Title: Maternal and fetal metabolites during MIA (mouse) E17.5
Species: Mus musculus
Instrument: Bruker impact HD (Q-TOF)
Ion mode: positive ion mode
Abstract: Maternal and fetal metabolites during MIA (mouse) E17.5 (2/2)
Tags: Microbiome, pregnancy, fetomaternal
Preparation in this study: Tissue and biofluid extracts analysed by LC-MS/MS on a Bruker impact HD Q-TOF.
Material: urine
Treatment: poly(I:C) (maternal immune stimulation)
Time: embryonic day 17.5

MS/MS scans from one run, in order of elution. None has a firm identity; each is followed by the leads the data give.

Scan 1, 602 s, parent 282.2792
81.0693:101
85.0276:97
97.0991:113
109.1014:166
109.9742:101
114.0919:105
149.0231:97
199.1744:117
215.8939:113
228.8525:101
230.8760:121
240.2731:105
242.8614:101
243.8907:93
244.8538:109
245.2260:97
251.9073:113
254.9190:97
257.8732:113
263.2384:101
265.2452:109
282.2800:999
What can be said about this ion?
Fragment formulas: 114.0919 C6H12NO+, 109.1014 C8H13+, 81.0693 C6H9+. Tentative composition C18H36NO+.

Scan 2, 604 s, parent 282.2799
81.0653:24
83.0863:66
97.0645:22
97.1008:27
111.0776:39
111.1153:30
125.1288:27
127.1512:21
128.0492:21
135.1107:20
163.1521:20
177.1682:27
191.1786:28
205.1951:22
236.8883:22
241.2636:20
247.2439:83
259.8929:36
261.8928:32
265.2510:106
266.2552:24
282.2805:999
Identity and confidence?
Losses from the precursor: H2O + NH3 to 247.2439. Tentative composition C18H36NO+.

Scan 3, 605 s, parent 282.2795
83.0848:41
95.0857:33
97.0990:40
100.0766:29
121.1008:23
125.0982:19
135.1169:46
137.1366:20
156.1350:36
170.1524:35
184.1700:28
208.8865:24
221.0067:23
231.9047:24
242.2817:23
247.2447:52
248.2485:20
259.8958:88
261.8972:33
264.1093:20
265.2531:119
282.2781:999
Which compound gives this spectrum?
Losses from the precursor: NH3 to 265.2531. The ion is C18H36NO+.

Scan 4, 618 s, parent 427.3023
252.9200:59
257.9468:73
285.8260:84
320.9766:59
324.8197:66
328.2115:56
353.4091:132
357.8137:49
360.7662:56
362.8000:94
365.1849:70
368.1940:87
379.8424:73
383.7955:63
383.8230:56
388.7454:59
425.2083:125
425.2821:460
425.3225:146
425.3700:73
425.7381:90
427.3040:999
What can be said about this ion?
Tentative composition C22H44NaO6+. Another ion of the same compound would help confirm this.

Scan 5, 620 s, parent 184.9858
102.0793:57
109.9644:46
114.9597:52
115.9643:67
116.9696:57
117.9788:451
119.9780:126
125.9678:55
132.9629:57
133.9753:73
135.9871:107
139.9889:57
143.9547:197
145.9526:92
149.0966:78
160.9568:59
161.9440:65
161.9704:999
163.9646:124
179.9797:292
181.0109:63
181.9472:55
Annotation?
Likely inorganic or metal-containing ion.

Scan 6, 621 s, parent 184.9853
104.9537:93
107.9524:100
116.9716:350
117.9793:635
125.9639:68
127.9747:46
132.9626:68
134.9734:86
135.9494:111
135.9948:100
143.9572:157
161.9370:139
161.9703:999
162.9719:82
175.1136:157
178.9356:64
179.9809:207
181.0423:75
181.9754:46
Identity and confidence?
Likely inorganic or metal-containing ion.

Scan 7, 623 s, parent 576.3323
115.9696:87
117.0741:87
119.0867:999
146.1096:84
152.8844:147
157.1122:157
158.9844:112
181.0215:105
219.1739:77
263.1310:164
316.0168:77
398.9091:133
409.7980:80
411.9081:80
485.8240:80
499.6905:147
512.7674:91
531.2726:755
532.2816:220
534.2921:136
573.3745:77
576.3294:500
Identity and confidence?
Losses from the precursor: C2H7N to 531.2726. Ranked ion formulas (unconfirmed): C26H52NNaO9P+ 0.12; C28H51NO9P+ 0.08. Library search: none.

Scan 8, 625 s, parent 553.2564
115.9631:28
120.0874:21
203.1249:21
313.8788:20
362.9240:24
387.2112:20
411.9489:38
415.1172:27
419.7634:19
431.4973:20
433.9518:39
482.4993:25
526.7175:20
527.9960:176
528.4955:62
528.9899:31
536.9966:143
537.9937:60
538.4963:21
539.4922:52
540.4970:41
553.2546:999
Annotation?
Tentative composition C34H34N4NaO2+. Another ion of the same compound would help confirm this.

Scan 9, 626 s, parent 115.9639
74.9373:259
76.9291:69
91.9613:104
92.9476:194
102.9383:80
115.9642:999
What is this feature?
Likely inorganic or metal-containing ion. This scan alone may not settle the call.

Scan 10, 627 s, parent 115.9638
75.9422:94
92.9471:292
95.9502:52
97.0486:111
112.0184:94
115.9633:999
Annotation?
Likely inorganic or metal-containing ion. This scan alone may not settle the call.

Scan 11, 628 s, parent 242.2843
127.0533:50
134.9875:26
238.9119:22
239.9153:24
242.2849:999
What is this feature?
The ion is C16H36N+.

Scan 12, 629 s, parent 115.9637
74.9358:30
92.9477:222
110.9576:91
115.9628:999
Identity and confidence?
Likely inorganic or metal-containing ion.

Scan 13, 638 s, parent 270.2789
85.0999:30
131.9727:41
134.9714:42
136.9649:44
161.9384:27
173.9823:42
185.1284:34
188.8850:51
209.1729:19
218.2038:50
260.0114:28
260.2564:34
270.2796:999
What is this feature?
Tentative composition C17H36NO+. This scan alone may not settle the call.

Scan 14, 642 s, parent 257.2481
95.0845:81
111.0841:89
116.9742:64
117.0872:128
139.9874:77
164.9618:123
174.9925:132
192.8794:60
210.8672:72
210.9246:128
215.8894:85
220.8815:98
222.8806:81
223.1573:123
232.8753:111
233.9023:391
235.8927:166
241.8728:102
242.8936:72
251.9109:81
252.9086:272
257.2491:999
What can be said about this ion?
The ion is C16H33O2+. This scan alone may not settle the call. Some main peaks are unassigned, so the spectrum may be mixed.

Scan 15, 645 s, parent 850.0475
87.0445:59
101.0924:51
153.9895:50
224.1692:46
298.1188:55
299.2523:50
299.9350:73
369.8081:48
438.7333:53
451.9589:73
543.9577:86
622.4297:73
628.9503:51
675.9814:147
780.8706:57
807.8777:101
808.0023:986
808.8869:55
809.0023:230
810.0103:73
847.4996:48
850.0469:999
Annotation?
Losses from the precursor: C3H6 to 808.0023. No formula scored well. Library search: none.

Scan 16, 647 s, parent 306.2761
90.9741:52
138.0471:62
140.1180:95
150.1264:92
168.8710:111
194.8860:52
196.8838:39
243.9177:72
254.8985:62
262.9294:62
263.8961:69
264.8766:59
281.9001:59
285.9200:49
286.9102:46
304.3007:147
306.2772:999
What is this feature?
Tentative composition C18H37NNaO+. Another ion of the same compound would help confirm this.

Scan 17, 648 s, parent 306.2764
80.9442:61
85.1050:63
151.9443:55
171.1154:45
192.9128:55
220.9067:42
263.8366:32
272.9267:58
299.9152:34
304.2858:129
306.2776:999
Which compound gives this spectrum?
Tentative composition C18H37NNaO+. Another ion of the same compound would help confirm this.

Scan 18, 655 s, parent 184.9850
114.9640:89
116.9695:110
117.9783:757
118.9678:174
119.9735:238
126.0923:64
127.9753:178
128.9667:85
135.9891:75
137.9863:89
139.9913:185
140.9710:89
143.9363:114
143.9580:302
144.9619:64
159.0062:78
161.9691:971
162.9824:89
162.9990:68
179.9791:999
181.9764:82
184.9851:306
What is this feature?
Likely inorganic or metal-containing ion.

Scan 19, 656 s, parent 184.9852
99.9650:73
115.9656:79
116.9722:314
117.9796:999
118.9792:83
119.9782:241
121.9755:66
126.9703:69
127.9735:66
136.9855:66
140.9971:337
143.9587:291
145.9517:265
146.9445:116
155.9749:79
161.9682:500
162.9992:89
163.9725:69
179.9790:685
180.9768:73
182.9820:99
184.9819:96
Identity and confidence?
Likely inorganic or metal-containing ion.

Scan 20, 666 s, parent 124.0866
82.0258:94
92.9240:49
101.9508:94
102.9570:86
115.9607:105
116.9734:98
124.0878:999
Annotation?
Tentative composition C6H10N3+. This scan alone may not settle the call.

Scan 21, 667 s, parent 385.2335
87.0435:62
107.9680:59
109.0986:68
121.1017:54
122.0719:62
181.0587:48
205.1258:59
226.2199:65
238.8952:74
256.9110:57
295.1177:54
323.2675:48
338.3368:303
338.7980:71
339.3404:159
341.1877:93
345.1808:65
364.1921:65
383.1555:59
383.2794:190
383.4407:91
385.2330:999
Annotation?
No formula scored well. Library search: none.

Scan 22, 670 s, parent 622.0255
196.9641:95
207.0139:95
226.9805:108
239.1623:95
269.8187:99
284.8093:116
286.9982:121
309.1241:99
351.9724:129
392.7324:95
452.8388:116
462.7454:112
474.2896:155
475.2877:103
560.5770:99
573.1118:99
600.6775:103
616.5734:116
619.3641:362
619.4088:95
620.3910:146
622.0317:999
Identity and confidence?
No formula scored well. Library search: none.
